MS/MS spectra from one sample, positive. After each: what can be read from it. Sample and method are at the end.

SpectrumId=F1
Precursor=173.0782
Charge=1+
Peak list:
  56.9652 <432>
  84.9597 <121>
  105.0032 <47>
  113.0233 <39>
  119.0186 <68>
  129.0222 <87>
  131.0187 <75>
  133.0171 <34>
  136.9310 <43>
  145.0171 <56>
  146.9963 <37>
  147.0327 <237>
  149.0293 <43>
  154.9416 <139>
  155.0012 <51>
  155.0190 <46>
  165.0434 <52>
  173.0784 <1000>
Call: Tentative composition C6H14NaO4+. It comes off at 0.4 min.

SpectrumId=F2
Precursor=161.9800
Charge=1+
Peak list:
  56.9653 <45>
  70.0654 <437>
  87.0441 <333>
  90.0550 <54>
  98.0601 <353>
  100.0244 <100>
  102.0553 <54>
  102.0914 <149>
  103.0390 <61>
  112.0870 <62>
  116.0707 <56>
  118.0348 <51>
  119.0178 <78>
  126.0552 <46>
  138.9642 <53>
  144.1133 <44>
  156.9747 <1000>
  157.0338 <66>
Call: Unassigned. It comes off at 0.4 min.

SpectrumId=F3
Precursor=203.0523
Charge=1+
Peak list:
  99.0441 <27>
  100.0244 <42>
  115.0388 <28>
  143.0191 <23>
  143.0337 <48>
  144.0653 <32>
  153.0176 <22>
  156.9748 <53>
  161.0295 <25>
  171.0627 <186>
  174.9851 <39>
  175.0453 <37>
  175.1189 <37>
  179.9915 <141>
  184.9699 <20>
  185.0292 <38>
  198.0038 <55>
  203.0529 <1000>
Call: Tentative composition C6H12NaO6+. A better scan would help confirm this. It comes off at 0.4 min.

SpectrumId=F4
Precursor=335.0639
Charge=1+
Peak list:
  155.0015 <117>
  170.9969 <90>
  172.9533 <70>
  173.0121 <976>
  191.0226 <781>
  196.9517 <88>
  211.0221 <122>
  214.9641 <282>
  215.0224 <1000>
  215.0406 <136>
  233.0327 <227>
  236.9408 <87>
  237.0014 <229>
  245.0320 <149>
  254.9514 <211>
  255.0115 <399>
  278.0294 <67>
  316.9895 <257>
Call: Precursor loses C6H10O5 to 173.0121, C6H12O6 to 155.0015. It comes off at 0.4 min.

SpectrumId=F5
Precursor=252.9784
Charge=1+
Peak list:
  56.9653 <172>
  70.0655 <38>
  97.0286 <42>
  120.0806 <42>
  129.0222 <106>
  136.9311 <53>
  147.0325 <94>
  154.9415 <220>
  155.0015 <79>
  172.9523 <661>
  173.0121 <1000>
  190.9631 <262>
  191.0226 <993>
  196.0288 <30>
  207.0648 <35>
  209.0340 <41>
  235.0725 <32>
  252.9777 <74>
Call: Reads as metal adduct ion. It comes off at 0.4 min.

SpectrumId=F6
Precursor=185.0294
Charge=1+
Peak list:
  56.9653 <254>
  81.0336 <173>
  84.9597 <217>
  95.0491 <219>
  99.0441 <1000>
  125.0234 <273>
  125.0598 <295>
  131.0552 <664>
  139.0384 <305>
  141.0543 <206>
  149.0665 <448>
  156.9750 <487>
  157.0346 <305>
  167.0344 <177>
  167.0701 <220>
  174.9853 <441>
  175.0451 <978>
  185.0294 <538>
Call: Precursor loses CO to 157.0346. It comes off at 0.5 min.

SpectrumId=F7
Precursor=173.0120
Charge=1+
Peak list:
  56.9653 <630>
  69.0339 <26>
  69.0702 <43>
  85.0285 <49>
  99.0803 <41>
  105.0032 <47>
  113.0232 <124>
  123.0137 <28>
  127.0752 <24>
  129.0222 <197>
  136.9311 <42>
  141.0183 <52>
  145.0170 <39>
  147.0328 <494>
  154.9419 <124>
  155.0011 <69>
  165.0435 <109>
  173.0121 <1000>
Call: Reads as calcium adduct ion (CaC5H9O4+). It comes off at 0.5 min.

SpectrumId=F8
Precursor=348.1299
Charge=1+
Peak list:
  61.0518 <46>
  67.0209 <43>
  85.0287 <66> [C4H5O2+]
  168.0653 <92> [C8H10NO3+]
  176.0822 <77> [C9H10N3O+]
  188.0818 <125> [C10H10N3O+]
  203.0929 <120> [C10H11N4O+]
  214.0612 <129> [C11H8N3O2+]
  216.0882 <1000> [C10H10N5O+]
  216.1086 <43> [C7H14N5O3+]
  231.0889 <81>
  268.1622 <59>
  303.1079 <344> [C14H15N4O4+ (loss of CH3NO)]
  348.1310 <738> [C15H18N5O5+ (precursor)]
Call: Tentatively Kinetin Riboside, OCC1OC(n2cnc3c(NCc4ccco4)ncnc32)C(O)C1O (C15H17N5O5, [M+H]+). It comes off at 0.5 min.
Possible structures for C15H17N5O5 [M+H]+ (probability): Kinetin Riboside, OCC1OC(n2cnc3c(NCc4ccco4)ncnc32)C(O)C1O: 66%; other: 34%

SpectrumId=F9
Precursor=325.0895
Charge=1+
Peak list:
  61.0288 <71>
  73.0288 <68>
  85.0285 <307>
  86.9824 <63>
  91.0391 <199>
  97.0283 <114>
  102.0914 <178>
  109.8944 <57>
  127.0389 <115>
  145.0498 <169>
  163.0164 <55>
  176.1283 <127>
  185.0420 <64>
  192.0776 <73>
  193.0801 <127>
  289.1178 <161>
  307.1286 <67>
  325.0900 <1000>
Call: Low-mass fragments fit 145.0498 C6H9O4+, 127.0389 C6H7O3+, 102.0914 C5H12NO+, 97.0283 C5H5O2+, 91.0391 C3H7O3+, 85.0285 C4H5O2+, 73.0288 C3H5O2+, 61.0288 C2H5O2+. It comes off at 0.5 min.

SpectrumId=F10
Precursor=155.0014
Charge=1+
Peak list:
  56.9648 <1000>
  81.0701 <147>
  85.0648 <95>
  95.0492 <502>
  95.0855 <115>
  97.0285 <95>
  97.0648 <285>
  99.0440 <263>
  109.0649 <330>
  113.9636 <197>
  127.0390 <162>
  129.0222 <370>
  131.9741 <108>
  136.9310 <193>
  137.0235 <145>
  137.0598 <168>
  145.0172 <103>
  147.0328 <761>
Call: Reads as calcium adduct ion (CaC5H7O3+). It comes off at 0.5 min.

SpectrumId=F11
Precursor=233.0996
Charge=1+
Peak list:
  54.0706 <20>
  54.9046 <22>
  56.9653 <39>
  84.9222 <23>
  99.0439 <27>
  115.9866 <30>
  128.0705 <65>
  185.9692 <27>
  187.0760 <65>
  189.1219 <28>
  215.0689 <58>
  215.0890 <917> [C8H16NaO5+ (loss of H2O)]
  215.1096 <51>
  233.0997 <1000> [C8H18NaO6+ (precursor)]
Call: Tentative composition C8H18NaO6+. A better scan would help confirm this. It comes off at 0.5 min.

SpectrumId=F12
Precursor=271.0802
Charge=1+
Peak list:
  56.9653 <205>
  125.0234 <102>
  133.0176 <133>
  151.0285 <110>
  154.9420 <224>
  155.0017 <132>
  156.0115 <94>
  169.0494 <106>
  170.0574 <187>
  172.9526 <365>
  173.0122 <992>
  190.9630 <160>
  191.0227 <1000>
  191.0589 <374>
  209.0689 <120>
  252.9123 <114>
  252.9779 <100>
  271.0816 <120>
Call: Precursor loses C6H10O4 to 125.0234. Low-mass fragments fit 169.0494 C8H9O4+, 125.0234 C6H5O3+. It comes off at 0.5 min.

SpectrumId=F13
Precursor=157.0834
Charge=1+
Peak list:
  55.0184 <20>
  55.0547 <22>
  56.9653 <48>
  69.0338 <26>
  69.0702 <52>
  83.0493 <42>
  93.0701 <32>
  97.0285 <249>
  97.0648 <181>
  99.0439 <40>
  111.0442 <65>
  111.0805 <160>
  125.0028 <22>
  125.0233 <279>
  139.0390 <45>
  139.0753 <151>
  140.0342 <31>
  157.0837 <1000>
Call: Tentative composition C6H14NaO3+. The call may need more than this one scan. It comes off at 0.5 min.

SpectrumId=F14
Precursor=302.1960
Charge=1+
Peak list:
  57.0703 <27>
  62.0605 <65> [C2H8NO+]
  81.0698 <76> [C6H9+]
  84.0810 <43> [C5H10N+]
  85.0649 <33>
  99.0439 <30>
  102.0914 <994> [C5H12NO+]
  123.0440 <52> [C7H7O2+]
  123.1166 <303> [C9H15+]
  127.0391 <24>
  128.1067 <31>
  140.0342 <256> [C6H6NO3+]
  145.0492 <101> [C6H9O4+]
  147.0440 <28>
  151.0390 <87> [C8H7O3+]
  162.0760 <130> [C6H12NO4+]
  202.1074 <421> [C9H16NO4+]
  302.1961 <1000> [C15H28NO5+ (precursor)]
Call: Tentatively CC1(C)CC(OC(=O)CCC(=O)O)CC(C)(C)N1CCO or a related isomer (C15H27NO5, [M+H]+). It comes off at 0.5 min.
Possible structures for C15H27NO5 [M+H]+ (probability): CC1(C)CC(O)CC(C)(C)N1CCOC(=O)CCC(=O)O: 30%; CC1(C)CC(OC(=O)CCC(=O)O)CC(C)(C)N1CCO: 30%; other: 40%

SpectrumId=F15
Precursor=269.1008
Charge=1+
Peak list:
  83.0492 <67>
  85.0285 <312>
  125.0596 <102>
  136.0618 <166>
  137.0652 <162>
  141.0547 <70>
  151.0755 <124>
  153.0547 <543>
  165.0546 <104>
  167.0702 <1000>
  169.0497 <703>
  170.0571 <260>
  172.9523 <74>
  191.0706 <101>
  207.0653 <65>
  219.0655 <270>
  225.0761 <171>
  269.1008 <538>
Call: Low-mass fragments fit 169.0497 C8H9O4+, 167.0702 C9H11O3+, 153.0547 C8H9O3+, 151.0755 C9H11O2+, 141.0547 C7H9O3+, 136.0618 C5H6N5+, 125.0596 C7H9O2+, 85.0285 C4H5O2+, 83.0492 C5H7O+. Commonly read as 136.0618 (protonated adenine), though other structures fit. It comes off at 0.5 min.

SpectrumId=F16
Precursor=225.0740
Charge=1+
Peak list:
  95.0490 <94> [C6H7O+]
  97.0648 <104> [C6H9O+]
  99.0440 <90> [C5H7O2+]
  109.0645 <85> [C7H9O+]
  122.0961 <307>
  123.0440 <94> [C7H7O2+]
  139.0754 <105> [C8H11O2+ (loss of CH3NaO3)]
  151.0752 <118> [C9H11O2+ (loss of H3NaO3)]
  164.1188 <131>
  165.0547 <126> [C9H9O3+ (loss of H5NaO2)]
  167.0704 <566> [C9H11O3+ (loss of H3NaO2)]
  179.0332 <88>
  179.0700 <174>
  181.1442 <146>
  183.0652 <97> [C9H11O4+ (loss of H3NaO)]
  207.0641 <171>
  207.1001 <160>
  225.0750 <1000> [C9H14NaO5+ (precursor)]
Call: Tentative composition C9H14NaO5+. Another ion of the same compound would help confirm this. It comes off at 0.5 min.

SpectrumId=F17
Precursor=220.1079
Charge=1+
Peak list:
  72.0447 <51> [C3H6NO+]
  82.0652 <188> [C5H8N+]
  83.0606 <33>
  85.0648 <46> [C5H9O+]
  90.0550 <453> [C3H8NO2+]
  94.0652 <238> [C6H8N+]
  95.0604 <690> [C5H7N2+]
  103.0755 <33>
  116.0342 <73>
  120.0575 <42>
  124.0758 <52> [C7H10NO+ (loss of C4H4N2O)]
  132.0809 <84> [C9H10N+ (loss of C2H4N2O2)]
  149.1075 <31>
  159.0917 <36>
  176.1182 <1000> [C10H14N3+ (loss of CO2)]
  184.0968 <77>
  192.0635 <50>
  202.1074 <122>
Call: C11H14N3O2+; most likely C11H13N3O2 as [M+H]+. No structure assigned. It comes off at 0.5 min.

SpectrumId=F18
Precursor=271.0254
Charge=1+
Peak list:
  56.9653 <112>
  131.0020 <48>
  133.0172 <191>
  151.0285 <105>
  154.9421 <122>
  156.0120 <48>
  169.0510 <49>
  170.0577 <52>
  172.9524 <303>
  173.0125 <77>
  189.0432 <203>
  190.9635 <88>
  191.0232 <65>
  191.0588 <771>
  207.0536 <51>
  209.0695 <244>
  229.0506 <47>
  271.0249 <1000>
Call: Precursor loses HPO3 to 191.0588. It comes off at 0.5 min.

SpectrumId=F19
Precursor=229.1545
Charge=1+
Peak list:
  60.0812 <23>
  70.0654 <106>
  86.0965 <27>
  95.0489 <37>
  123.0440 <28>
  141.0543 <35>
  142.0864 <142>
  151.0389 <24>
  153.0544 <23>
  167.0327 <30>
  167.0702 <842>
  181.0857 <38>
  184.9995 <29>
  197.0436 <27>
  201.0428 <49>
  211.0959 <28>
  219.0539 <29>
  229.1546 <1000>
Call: The ion is C11H21N2O3+. A better scan would help confirm this. It comes off at 0.6 min.

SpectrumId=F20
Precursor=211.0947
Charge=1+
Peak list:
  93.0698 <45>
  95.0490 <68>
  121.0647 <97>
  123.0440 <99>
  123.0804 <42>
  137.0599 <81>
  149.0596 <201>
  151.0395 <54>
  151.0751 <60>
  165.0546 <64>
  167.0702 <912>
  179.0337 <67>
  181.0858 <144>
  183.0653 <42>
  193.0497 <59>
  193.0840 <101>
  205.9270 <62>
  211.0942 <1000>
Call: Precursor loses H2O to 193.0840. Low-mass fragments fit 137.0599 C8H9O2+, 123.0440 C7H7O2+, 121.0647 C8H9O+, 95.0490 C6H7O+. It comes off at 0.6 min.

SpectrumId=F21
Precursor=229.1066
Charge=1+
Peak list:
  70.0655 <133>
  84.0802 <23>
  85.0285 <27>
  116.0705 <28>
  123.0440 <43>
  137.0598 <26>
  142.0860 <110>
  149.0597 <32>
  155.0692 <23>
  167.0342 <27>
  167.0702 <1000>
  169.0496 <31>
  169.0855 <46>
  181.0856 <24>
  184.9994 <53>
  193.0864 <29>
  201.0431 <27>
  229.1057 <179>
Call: Low-mass fragments fit 167.0702 C9H11O3+, 70.0655 C4H8N+. It comes off at 0.6 min.

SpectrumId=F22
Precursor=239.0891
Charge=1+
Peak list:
  89.0597 <1000> [C4H9O2+]
  107.0703 <36>
  133.0859 <330> [C6H13O3+]
  151.0965 <25>
  177.1118 <27>
  181.0483 <27>
  195.1229 <20>
  221.0792 <24>
  239.0889 <488> [C10H16NaO5+ (precursor)]
Call: C10H16NaO5+; most likely C10H16O5 as [M+Na]+. No structure assigned. A better scan would help confirm this. It comes off at 0.6 min.

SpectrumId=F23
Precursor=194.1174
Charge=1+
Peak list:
  58.0656 <171> [C3H8N+]
  107.0488 <20>
  108.0809 <14>
  113.9632 <13>
  135.0440 <506> [C8H7O2+ (loss of C3H9N)]
  170.9140 <22>
  176.0333 <15>
  176.0711 <13>
  176.1069 <17>
  188.9242 <92>
  189.0433 <19>
  194.1174 <1000> [C11H16NO2+ (precursor)]
Call: C11H16NO2+; most likely C11H16NO2 as [M]+. No structure assigned. It comes off at 0.6 min.
Possible structures for C11H16NO2 [M]+ (probability): (4-carboxyphenyl)methyl-trimethylazanium, C[N+](C)(C)Cc1ccc(C(=O)O)cc1: 50%; (3-carboxyphenyl)methyl-trimethylazanium, C[N+](C)(C)Cc1cccc(C(=O)O)c1: 6%; other: 44%

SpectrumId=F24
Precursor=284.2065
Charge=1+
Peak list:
  89.0597 <752> [C4H9O2+]
  133.0859 <650> [C6H13O3+]
  151.0962 <44> [C6H15O4+]
  164.9211 <31>
  170.0445 <33>
  177.1125 <111>
  195.1231 <44> [C8H19O5+ (loss of C4H11NO)]
  239.1489 <1000> [C10H23O6+ (loss of C2H7N)]
Call: Tentatively 3,6,9,12,15-Pentaoxaheptadecan-1-ol, CCOCCOCCOCCOCCOCCO (C12H26O6, [M+NH4]+). Class: Organooxygen compounds. It comes off at 0.7 min.
Possible structures for C12H26O6 [M+NH4]+ (probability): 3,6,9,12,15-Pentaoxaheptadecan-1-ol, CCOCCOCCOCCOCCOCCO: 54%; other: 46%

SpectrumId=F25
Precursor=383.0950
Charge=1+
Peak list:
  54.0210 <52>
  118.9269 <69>
  163.9180 <78>
  164.9202 <178>
  185.0427 <198> [C6H10NaO5+]
  221.0414 <184> [C9H10NaO5+]
  383.0940 <1000> [C15H20NaO10+ (precursor)]
Call: C15H20NaO10+; most likely C15H20O10 as [M+Na]+. No structure assigned. A better scan would help confirm this. It comes off at 0.7 min.
Possible structures for C15H20O10 [M+Na]+ (probability): Benzoic acid + 1O, 2MeO, O-Hex, COc1cc(C(=O)OC2OC(CO)C(O)C(O)C2O)cc(OC)c1O: 6%; Glucosyringic acid, COc1cc(C(=O)O)cc(OC)c1OC1OC(CO)C(O)C(O)C1O: 6%; COc1cc(C(=O)OC2OC(CO)C(O)C(O)C2O)cc(O)c1OC: 6%; COc1cc(C(=O)O)c(OC)cc1OC1OC(CO)C(O)C(O)C1O (in silico): 3%; other: 79%

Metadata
Organism or sample type: Homo sapiens
Acquired on: Q Exactive
Preparation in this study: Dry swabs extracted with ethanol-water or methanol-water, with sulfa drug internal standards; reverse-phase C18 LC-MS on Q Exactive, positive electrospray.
Treatment: bacteriophage therapy with antibiotics
Time: day 9
Method: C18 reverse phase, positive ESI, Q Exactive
Extract: ethanol-water (1:1)
Clinical group: Staphylococcus aureus device infection
Material: nasal cavity swab
Dataset: Bacteriophage
MassIVE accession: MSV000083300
